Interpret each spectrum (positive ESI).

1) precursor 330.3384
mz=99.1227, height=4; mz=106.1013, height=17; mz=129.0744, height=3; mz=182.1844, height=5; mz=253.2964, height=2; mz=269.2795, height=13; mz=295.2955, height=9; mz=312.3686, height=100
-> Tentative composition C20H44NO2+. Much of the strong signal is not assigned to this ion. Observed at 27.6 min.

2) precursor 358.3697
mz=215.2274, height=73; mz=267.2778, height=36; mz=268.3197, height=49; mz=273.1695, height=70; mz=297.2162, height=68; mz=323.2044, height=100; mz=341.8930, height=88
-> Tentative composition C22H48NO2+. Observed at 27.5 min.

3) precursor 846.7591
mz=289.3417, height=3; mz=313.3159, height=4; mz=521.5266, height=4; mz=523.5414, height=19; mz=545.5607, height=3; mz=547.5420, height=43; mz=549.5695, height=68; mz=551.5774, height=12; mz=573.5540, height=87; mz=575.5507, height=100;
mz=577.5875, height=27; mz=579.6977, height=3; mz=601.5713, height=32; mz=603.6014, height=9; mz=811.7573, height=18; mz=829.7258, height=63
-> Tentative composition C53H100NO6+. Observed at 27.5 min.

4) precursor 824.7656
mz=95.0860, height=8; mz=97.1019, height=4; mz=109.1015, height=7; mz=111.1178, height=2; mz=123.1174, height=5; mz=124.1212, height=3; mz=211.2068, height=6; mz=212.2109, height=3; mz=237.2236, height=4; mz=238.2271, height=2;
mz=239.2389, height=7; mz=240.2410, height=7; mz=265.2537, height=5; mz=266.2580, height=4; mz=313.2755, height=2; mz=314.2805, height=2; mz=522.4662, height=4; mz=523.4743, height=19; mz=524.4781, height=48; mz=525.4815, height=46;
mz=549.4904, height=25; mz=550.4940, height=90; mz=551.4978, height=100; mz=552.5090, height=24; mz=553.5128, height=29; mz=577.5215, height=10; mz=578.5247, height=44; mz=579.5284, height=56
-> Tentative composition C51H100NO6+. The selected precursor is its M+2 isotope peak. Observed at 27.8 min.

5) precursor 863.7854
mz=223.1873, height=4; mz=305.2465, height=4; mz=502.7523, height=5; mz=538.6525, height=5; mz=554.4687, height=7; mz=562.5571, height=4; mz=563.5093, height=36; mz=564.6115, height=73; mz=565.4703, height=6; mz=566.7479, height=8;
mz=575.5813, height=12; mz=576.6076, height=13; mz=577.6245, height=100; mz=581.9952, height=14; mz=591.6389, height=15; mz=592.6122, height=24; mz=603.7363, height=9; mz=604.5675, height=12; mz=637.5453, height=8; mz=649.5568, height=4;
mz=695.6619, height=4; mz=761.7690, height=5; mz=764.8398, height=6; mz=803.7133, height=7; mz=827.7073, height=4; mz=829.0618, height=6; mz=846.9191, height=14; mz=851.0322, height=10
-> Tentative composition C53H103N2O6+. Another ion of the same compound would help confirm this. Observed at 27.9 min.

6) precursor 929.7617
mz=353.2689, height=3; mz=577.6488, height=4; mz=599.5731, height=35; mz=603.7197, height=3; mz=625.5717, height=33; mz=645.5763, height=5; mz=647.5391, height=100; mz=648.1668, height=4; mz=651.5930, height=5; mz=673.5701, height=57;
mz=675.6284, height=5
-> Composition C59H102NaO6+; not identified further. This scan alone may not settle the call. Observed at 27.7 min.

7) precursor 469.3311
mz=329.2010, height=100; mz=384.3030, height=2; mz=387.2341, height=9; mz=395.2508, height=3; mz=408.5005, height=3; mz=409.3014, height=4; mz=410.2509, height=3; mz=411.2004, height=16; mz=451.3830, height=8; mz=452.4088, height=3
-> Tentative composition C28H46NaO4+. This scan alone may not settle the call. Much of the strong signal is not assigned to this ion. Observed at 27.7 min.

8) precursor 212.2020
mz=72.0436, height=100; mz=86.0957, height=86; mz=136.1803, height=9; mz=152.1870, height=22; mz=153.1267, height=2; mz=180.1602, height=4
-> Tentative composition C13H26NO+. Observed at 27.3 min.

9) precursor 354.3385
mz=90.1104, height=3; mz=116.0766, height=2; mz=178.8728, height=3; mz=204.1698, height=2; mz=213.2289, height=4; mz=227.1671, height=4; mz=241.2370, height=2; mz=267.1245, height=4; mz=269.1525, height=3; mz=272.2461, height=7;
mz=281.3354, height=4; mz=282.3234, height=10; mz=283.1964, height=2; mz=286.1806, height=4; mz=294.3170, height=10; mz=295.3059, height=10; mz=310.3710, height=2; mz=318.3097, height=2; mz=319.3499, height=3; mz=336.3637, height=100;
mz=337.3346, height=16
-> Tentative composition C22H44NO2+. Much of the strong signal is not assigned to this ion. Observed at 27.7 min.

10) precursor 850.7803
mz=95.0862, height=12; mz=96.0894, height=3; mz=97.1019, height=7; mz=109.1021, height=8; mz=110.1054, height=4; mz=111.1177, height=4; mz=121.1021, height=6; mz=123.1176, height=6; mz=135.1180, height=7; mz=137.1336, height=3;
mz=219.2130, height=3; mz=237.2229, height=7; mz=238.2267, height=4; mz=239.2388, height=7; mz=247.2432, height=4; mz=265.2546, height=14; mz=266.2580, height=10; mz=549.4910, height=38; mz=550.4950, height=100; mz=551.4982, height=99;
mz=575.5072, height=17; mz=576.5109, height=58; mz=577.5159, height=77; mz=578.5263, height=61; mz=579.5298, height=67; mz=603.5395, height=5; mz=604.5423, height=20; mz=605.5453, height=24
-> Tentative composition C53H102NO6+. The selected precursor is its M+2 isotope peak. Observed at 27.8 min.

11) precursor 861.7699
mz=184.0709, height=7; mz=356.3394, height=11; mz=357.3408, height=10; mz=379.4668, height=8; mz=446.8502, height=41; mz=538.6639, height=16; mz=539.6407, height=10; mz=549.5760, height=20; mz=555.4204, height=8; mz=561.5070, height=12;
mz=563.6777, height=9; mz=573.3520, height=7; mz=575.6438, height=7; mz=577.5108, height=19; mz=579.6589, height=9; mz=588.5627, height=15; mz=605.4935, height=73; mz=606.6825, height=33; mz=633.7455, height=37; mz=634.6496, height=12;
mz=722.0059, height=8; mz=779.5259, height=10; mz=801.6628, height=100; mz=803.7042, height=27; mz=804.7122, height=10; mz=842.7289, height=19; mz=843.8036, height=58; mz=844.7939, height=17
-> Tentative composition C53H101N2O6+. Another ion of the same compound would help confirm this. Observed at 27.4 min.

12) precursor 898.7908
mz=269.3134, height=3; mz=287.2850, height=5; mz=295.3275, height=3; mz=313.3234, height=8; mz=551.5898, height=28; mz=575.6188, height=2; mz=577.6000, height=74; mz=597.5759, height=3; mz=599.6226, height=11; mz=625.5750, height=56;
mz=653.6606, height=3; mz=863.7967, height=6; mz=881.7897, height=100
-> Tentative composition C57H104NO6+. Observed at 27.7 min.

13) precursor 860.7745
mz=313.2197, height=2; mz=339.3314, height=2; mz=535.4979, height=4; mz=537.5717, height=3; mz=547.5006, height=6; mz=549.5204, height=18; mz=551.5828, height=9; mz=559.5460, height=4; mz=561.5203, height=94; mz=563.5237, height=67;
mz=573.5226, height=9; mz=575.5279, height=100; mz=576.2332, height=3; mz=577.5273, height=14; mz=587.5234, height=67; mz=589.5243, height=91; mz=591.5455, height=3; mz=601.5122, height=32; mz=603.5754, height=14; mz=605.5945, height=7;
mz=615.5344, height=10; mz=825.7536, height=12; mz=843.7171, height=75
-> Tentative composition C54H102NO6+. Observed at 27.7 min.

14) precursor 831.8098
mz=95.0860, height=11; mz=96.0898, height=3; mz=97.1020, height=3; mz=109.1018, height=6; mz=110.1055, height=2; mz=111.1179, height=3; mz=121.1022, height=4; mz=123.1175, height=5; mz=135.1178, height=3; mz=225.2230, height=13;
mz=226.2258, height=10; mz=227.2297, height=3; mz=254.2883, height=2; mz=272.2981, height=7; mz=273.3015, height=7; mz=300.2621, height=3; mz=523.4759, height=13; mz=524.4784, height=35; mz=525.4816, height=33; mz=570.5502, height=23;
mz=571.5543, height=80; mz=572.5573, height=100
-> Fragments with one fitting formula: 123.1175 C9H15+, 109.1018 C8H13+, 95.0860 C7H11+. Observed at 27.8 min.

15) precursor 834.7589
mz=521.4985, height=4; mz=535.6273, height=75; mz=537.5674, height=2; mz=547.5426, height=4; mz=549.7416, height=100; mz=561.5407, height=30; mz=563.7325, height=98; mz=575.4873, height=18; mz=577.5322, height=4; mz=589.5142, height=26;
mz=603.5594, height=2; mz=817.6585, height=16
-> Tentative composition C52H100NO6+. Observed at 27.6 min.

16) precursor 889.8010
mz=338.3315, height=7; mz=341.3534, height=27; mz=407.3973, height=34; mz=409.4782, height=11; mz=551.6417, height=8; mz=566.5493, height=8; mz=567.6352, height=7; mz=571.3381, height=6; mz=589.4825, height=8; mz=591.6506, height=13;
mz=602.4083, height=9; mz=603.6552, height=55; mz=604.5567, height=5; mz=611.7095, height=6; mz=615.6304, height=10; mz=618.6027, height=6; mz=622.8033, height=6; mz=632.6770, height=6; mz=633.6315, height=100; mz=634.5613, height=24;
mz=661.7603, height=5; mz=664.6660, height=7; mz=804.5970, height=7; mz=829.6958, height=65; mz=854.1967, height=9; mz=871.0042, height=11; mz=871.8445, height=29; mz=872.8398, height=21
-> Composition C55H105N2O6+; not identified further. Another ion of the same compound would help confirm this. Observed at 27.9 min.

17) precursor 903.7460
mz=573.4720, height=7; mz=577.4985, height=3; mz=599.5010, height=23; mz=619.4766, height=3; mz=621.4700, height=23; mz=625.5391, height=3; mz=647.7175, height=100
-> Tentative composition C57H100NaO6+. Observed at 27.7 min.

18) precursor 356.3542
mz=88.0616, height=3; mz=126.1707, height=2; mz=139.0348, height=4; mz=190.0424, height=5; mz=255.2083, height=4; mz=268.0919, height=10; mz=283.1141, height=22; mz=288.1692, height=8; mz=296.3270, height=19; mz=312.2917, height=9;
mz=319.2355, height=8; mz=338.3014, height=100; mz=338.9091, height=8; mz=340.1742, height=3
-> Composition C22H46NO2+; not identified further. Much of the strong signal is not assigned to this ion. Observed at 27.7 min.

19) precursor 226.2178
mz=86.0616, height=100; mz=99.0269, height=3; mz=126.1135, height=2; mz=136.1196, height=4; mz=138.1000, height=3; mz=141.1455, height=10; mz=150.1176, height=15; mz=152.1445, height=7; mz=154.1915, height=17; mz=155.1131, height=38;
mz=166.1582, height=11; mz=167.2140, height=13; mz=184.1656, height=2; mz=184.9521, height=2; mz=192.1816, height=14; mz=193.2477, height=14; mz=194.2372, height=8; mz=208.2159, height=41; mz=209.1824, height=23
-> Tentative composition C14H28NO+. This scan alone may not settle the call. Much of the strong signal is not assigned to this ion. Observed at 27.6 min.

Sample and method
Organism or sample type: Homo sapiens
Instrument: LTQ Orbitrap Velos
Preparation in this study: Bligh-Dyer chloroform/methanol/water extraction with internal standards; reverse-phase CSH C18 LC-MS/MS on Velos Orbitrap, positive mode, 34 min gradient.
Treatment: viral protein NSP12 plasmid
Strain: HEK293T
Material: cells
Time: 48 h
Study: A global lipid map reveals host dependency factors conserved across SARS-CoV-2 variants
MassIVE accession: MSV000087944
